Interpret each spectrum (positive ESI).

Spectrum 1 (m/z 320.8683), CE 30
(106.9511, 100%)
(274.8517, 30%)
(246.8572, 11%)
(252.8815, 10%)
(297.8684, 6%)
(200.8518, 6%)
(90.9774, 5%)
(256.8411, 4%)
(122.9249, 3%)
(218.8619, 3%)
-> Likely inorganic or metal-containing ion.

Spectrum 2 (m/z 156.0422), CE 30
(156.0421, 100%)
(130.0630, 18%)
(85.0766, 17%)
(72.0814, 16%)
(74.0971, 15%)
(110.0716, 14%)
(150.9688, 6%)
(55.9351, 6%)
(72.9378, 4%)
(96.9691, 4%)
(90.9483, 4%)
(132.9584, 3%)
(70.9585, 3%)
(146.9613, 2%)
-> Precursor loses C3H9N to 96.9691. Low-mass fragments fit 72.0814 C4H10N+. No formula scored well. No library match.

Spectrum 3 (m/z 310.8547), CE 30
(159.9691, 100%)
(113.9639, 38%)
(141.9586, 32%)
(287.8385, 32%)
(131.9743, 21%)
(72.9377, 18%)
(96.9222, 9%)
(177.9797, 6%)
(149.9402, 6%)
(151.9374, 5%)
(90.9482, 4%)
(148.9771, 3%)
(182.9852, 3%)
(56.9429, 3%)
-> Likely inorganic or metal-containing ion.

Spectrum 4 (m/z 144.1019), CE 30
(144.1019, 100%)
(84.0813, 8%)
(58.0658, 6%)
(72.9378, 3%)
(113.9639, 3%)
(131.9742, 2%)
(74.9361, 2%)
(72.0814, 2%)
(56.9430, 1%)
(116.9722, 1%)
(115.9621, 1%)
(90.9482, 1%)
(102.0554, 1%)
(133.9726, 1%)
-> Ion formula C7H14NO2+; adduct and structure open.

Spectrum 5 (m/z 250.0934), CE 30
(136.0618, 100%) C5H6N5+ (C5H6O3 lost)
(250.0935, 20%) C10H12N5O3+ precursor
-> Ion C10H12N5O3+, likely [M+H]+ of C10H11N5O3; structure open.
Ranked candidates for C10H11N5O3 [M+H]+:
Nc1ncnc2c1ncn2C1OC(CO)C2OC21, p=0.24
2-(6-aminopurin-9-yl)-5-methylideneoxolane-3,4-diol, C=C1OC(n2cnc3c(N)ncnc32)C(O)C1O, p=0.07
Nc1ncnc2c1ncn2C1OC(CO)=CC1O, p=0.06
none of these, p=0.63

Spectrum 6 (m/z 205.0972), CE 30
(188.0705, 100%) C11H10NO2+ (NH3 lost)
(146.0600, 74%) C9H8NO+ (C2H5NO lost)
(144.0807, 13%) C10H10N+ (CH3NO2 lost)
(118.0654, 10%) C8H8N+ (piece *c1c[nH]c2ccccc12)
(159.0916, 8%) C10H11N2+ tryptophan immonium
(132.0809, 5%) C9H10N+ (piece *Cc1c[nH]c2ccccc12)
(170.0599, 4%) C11H8NO+ (H2O + NH3 lost)
-> [M+H]+ of C11H12N2O2, probably Tryptophan, NC(Cc1c[nH]c2ccccc12)C(=O)O. Likely class: Indoles and derivatives.
Ranked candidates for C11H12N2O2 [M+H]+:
Tryptophan, NC(Cc1c[nH]c2ccccc12)C(=O)O, p=0.84
none of these, p=0.16

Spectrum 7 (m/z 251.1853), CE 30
(59.0498, 100%) C3H7O+ (C9H20O4 lost)
(117.0912, 13%) C6H13O2+ (C6H14O3 lost)
(57.0343, 5%) C3H5O+ (C9H22O4 lost)
(146.9613, 3%)
(209.9515, 3%)
(90.9481, 3%)
(99.0808, 3%)
(128.9503, 2%)
-> Tentatively Tetrapropylene glycol, CC(O)COC(C)COC(C)COC(C)CO (C12H26O5, [M+H]+). Likely class: Organooxygen compounds.
Ranked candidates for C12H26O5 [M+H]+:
Tetrapropylene glycol, CC(O)COC(C)COC(C)COC(C)CO, p=0.52
CC(O)COCC(C)OC(C)COCC(C)O, p=0.07
1-[2-[2-(2-hydroxypropoxy)propoxy]propoxy]propan-2-ol, CC(O)COCC(C)OCC(C)OCC(C)O, p=0.06
3-[3-[3-(3-hydroxypropoxy)propoxy]propoxy]propan-1-ol, OCCCOCCCOCCCOCCCO, p=0.04
none of these, p=0.31

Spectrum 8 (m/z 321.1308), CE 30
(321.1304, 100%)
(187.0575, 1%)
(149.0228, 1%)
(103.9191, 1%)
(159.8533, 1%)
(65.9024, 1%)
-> Ion formula C15H22NaO6+; adduct and structure open. This ion alone may not settle the call.

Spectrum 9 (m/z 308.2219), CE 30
(273.1846, 100%)
(308.2217, 65%) C18H30NO3+ precursor
(290.2109, 59%)
(291.1953, 57%)
(111.0443, 31%) C6H7O2+ (C12H23NO lost)
(135.0805, 28%) C9H11O+ (C9H19NO2 lost)
(165.0908, 19%) C10H13O2+ (C8H17NO lost)
(111.0806, 17%) C7H11O+ (C11H19NO2 lost)
(189.1269, 17%)
(161.0958, 17%) C11H13O+ (C7H17NO2 lost)
(255.1740, 15%)
(121.0647, 14%) C8H9O+ (C10H21NO2 lost)
(81.0704, 14%) C6H9+
(119.0855, 14%) C9H11+ (C9H19NO3 lost)
-> Ion formula C18H30NO3+; adduct and structure open.

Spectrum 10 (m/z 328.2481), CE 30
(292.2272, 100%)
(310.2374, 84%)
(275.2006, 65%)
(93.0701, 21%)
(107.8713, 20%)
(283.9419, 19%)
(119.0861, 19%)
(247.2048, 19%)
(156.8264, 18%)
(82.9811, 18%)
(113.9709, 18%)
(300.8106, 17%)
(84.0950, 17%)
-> Ion formula C18H34NO4+; adduct and structure open.

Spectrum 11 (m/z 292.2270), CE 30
(292.2264, 100%) C18H30NO2+ precursor
(275.2003, 83%)
(137.0961, 58%) C9H13O+ (C9H17NO lost)
(93.0703, 26%) C7H9+ (C11H21NO2 lost)
(133.1009, 21%) C10H13+ (C8H17NO2 lost)
(67.0548, 20%) C5H7+
(81.0704, 19%) C6H9+
(107.0857, 19%) C8H11+ (C10H19NO2 lost)
(191.1432, 16%) C13H19O+ (C5H11NO lost)
(173.1321, 16%) C13H17+ (C5H13NO2 lost)
(85.0652, 16%) C5H9O+
(57.0704, 15%) C4H9+
(81.0339, 14%) C5H5O+
(105.0700, 13%) C8H9+ (C10H21NO2 lost)
-> Ion formula C18H30NO2+; adduct and structure open.

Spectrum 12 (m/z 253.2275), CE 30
(224.2008, 100%) C14H26NO+ (CH3N lost)
(70.0658, 78%) C4H8N+ (C11H21NO lost)
(58.0659, 36%) C3H8N+ (C12H21NO lost)
(253.2271, 30%) C15H29N2O+ precursor
(98.9846, 22%)
(83.0861, 9%) C6H11+ (C9H18N2O lost)
(88.0760, 9%) C4H10NO+ (C11H19N lost)
(69.0706, 7%) C5H9+ (C10H20N2O lost)
(175.8634, 6%)
(83.0889, 6%)
(81.0704, 6%) C6H9+ (C9H20N2O lost)
(149.1321, 5%) C11H17+ (C4H12N2O lost)
-> Ion C15H29N2O+, likely [M+H]+ of C15H28N2O; structure open.

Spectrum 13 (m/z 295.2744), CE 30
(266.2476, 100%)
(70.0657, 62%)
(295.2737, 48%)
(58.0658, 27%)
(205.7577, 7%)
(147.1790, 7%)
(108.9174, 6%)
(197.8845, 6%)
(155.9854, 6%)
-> Ion C18H35N2O+, likely [M+H]+ of C18H34N2O; structure open.

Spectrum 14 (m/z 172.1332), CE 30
(109.1015, 100%) C8H13+ (CH5NO2 lost)
(67.0549, 61%) C5H7+ (C4H11NO2 lost)
(148.9771, 46%)
(89.0716, 23%)
(72.0450, 18%)
(83.0862, 10%) C6H11+ (C3H7NO2 lost)
(125.9614, 10%)
(130.9667, 9%)
(95.0862, 8%) C7H11+ (C2H7NO2 lost)
(90.0749, 8%)
(107.9507, 8%)
(166.9876, 8%)
(119.0858, 6%) C9H11+ (2 H2O + NH3 lost)
(71.0498, 6%) C4H7O+ (C5H11NO lost)
-> Ion C9H18NO2+, likely [M+NH4]+ of C9H14O2; structure open.

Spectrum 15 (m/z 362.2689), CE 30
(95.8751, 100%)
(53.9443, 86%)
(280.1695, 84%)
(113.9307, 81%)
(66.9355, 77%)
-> Ion formula probably C22H36NO3+. Much of the strong signal is not assigned to this ion.

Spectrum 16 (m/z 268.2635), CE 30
(268.2633, 100%) C17H34NO+ precursor
(88.0763, 5%) C4H10NO+ (C13H24 lost)
(83.0861, 4%) C6H11+ (C11H23NO lost)
(102.0919, 3%) C5H12NO+ (C12H22 lost)
(220.8839, 3%)
(55.0549, 3%) C4H7+
(69.0704, 2%) C5H9+ (C12H25NO lost)
(57.0705, 2%) C4H9+
(116.1071, 2%) C6H14NO+ (C11H20 lost)
(97.1015, 1%) C7H13+ (C10H21NO lost)
(74.0606, 1%) C3H8NO+ (C14H26 lost)
(67.0649, 1%)
(262.8814, 1%)
(81.0704, 1%) C6H9+ (C11H25NO lost)
-> Ion C17H34NO+, likely [M+H]+ of C17H33NO; structure open.
Ranked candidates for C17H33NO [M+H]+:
azacyclooctadecan-2-one, O=C1CCCCCCCCCCCCCCCCN1, p=0.20
none of these, p=0.80

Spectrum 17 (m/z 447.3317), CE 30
(171.1379, 100%) C10H19O2+
(57.0706, 10%) C4H9+
(73.0290, 4%)
-> Likely Tetraethylene glycol di(2-ethylhexanoate), CCCCC(CC)C(=O)OCCOCCOCCOCCOC(=O)C(CC)CCCC or a close isomer (C24H46O7, [M+H]+).
Ranked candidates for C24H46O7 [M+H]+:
Tetraethylene glycol di(2-ethylhexanoate), CCCCC(CC)C(=O)OCCOCCOCCOCCOC(=O)C(CC)CCCC, p=0.48
2-[2-[2-(2-octanoyloxyethoxy)ethoxy]ethoxy]ethyl octanoate, CCCCCCCC(=O)OCCOCCOCCOCCOC(=O)CCCCCCC, p=0.06
CC(C)CCCCC(=O)OCCOCCOCCOCCOC(=O)CCCCC(C)C, p=0.03
none of these, p=0.43

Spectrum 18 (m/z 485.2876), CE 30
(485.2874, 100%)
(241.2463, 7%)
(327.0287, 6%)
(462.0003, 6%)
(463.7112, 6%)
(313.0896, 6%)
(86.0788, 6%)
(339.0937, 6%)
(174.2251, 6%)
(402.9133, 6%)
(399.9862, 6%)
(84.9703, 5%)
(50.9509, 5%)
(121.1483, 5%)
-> Ion formula C24H46KO7+; adduct and structure open. This ion alone may not settle the call.

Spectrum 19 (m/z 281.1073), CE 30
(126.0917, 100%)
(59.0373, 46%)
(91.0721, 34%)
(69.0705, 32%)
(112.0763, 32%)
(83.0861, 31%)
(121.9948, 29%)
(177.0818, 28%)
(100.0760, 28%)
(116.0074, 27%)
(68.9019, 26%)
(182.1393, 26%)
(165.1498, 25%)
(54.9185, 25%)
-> Low-mass fragments fit 126.0917 C7H12NO+, 112.0763 C6H10NO+, 100.0760 C5H10NO+, 83.0861 C6H11+, 69.0705 C5H9+. No formula scored well. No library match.

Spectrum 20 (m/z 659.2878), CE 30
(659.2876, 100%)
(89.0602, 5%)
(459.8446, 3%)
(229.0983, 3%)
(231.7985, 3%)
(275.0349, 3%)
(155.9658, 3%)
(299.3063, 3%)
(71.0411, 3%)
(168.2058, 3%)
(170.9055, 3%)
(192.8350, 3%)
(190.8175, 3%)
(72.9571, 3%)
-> Ion formula probably C33H50NaO8P2+. This ion alone may not settle the call.

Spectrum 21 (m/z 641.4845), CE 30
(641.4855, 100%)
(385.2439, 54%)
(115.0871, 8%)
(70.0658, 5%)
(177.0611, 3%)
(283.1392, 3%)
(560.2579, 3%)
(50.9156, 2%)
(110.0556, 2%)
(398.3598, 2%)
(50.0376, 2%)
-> Low-mass fragments fit 115.0871 C5H11N2O+, 70.0658 C4H8N+. No formula scored well. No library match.

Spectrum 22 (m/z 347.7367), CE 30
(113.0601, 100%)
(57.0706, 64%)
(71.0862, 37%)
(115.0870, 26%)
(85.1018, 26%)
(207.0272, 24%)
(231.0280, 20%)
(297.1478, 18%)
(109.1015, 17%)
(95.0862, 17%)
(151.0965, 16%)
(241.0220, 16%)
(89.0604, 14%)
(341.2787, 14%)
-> Low-mass fragments fit 115.0870 C5H11N2O+, 113.0601 C6H9O2+, 109.1015 C8H13+, 95.0862 C7H11+, 89.0604 C4H9O2+, 85.1018 C6H13+, 71.0862 C5H11+. No formula scored well. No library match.

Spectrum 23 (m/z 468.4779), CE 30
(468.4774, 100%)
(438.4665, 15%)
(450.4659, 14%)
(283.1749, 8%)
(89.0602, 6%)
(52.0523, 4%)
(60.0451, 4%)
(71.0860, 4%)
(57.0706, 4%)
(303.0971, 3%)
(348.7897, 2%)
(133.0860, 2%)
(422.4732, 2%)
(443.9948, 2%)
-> Ion formula probably C30H62NO2+.

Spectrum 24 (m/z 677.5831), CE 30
(115.0868, 100%) C5H11N2O+
(677.5827, 78%) C41H77N2O5+ precursor
(70.0658, 75%) C4H8N+
(116.0708, 17%) C5H10NO2+
(377.3162, 14%)
(395.3267, 8%)
(378.3001, 8%)
(359.3056, 8%)
(95.0861, 6%) C7H11+
(81.0705, 5%) C6H9+
(659.5724, 5%) C41H75N2O4+ (H2O lost)
(97.0766, 3%)
(133.0969, 3%)
(67.0549, 3%)
-> [M+H]+ of C41H76N2O5; a weak lead is CCCCCCCCC=CCCCCCCCC(=O)OC(C=CCCCCCCCC)CCCCCCC(=O)NC(CCCN)C(=O)O or something close to it.
Ranked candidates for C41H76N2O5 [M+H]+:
CCCCCCCCC=CCCCCCCCC(=O)OC(C=CCCCCCCCC)CCCCCCC(=O)NC(CCCN)C(=O)O, p=0.33
none of these, p=0.67

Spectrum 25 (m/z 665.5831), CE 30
(115.0868, 100%) C5H11N2O+
(665.5827, 82%) C40H77N2O5+ precursor
(70.0658, 64%) C4H8N+
(116.0708, 11%) C5H10NO2+
(383.3265, 11%)
(365.3158, 10%)
(647.5721, 7%)
(347.3035, 5%)
(366.3002, 5%)
(251.2359, 4%)
(179.8771, 4%)
(647.4866, 4%)
(73.9525, 4%)
(444.8907, 4%)
-> Ion C40H77N2O5+, likely [M+H]+ of C40H76N2O5; structure open. Likely class: Carboxylic acids and derivatives.
Ranked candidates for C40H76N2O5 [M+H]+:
CCCCCCCCCCCCCC(CC(=O)NC(CCCN)C(=O)O)OC(=O)CCCCCCCCCC1CC1CCCCCC, p=0.18
CCCCCCCCCC=CCCCCCCCC(=O)OC(CCCCCCCC)CCCCCCC(=O)NC(CCCN)C(=O)O, p=0.05
CCCCCCCCC=CCCCC(CCCCCCCC(=O)NC(CCCN)C(=O)O)OC(=O)CCCCCCCCCCCC, p=0.03
none of these, p=0.74

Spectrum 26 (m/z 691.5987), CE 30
(115.0868, 100%) C5H11N2O+
(691.5980, 86%) C42H79N2O5+ precursor
(70.0658, 60%) C4H8N+
(377.3155, 15%)
(550.4911, 13%)
(116.0708, 13%) C5H10NO2+
(395.3255, 10%)
(378.2997, 9%)
(95.0860, 7%) C7H11+
(81.0704, 6%) C6H9+
(359.3051, 4%)
(67.0549, 4%) C5H7+
(69.0705, 4%) C5H9+
(109.1015, 4%) C8H13+
-> [M+H]+ of C42H78N2O5; a weak lead is CCCCCC=CCC=CCCCCCCCCCC(=O)OC(CCCCCCCC)CCCCCCCC(=O)NC(CCCN)C(=O)O or something close to it.

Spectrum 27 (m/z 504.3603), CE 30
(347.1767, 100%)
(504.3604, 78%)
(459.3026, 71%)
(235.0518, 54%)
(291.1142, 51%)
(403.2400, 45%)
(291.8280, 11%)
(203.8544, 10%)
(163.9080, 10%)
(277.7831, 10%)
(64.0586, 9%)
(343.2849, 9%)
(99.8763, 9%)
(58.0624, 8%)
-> Ion formula probably C30H51NO3P+.

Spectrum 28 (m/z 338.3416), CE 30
(338.3414, 100%) C22H44NO+ precursor
(69.0705, 22%) C5H9+
(83.0861, 22%) C6H11+
(321.3150, 21%)
(97.1017, 20%) C7H13+
(81.0705, 15%) C6H9+
(57.0706, 15%) C4H9+
(95.0860, 14%) C7H11+
(71.0862, 12%) C5H11+
(303.3042, 12%)
(135.1169, 11%) C10H15+
(111.1172, 10%) C8H15+
(55.0549, 8%) C4H7+
(114.0914, 8%) C6H12NO+
-> Ion C22H44NO+, likely [M+H]+ of C22H43NO; structure open. Likely class: Fatty Acyls.

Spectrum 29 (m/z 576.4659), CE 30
(531.4077, 100%)
(105.0008, 98%) C3H5O2S+
(57.0706, 25%) C4H9+
(73.0291, 23%) C3H5O2+
(71.0862, 21%) C5H11+
(85.1018, 18%) C6H13+
(345.2087, 14%)
(273.1875, 12%)
(97.1016, 11%) C7H13+
(291.1992, 10%) C15H31O3S+
(123.0110, 10%) C3H7O3S+
(111.1171, 8%) C8H15+
(77.0062, 7%) C2H5OS+
(83.0861, 4%)
-> Ion C32H66NO5S+, likely [M+NH4]+ of C32H62O5S; structure open. Likely class: Carboxylic acids and derivatives.
Ranked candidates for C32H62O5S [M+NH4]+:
CCCCCCCCCCCCCOC(=O)CC[S+]([O-])CCC(=O)OCCCCCCCCCCCCC (in silico), p=0.14
CCCCCCCCCCCCCCOC(=O)CC[S+]([O-])CCC(=O)OCCCCCCCCCCCC (in silico), p=0.03
CCCCCCCCCCCCOC(=O)CCSCCC(=O)OCCCCCCCCCCCCCCO (in silico), p=0.03
none of these, p=0.80

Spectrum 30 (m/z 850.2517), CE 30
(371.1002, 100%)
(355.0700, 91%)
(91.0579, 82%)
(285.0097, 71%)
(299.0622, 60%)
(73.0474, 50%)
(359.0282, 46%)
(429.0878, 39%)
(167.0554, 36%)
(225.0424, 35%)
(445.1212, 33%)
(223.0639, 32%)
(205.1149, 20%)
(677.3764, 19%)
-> Likely siloxane background ion.
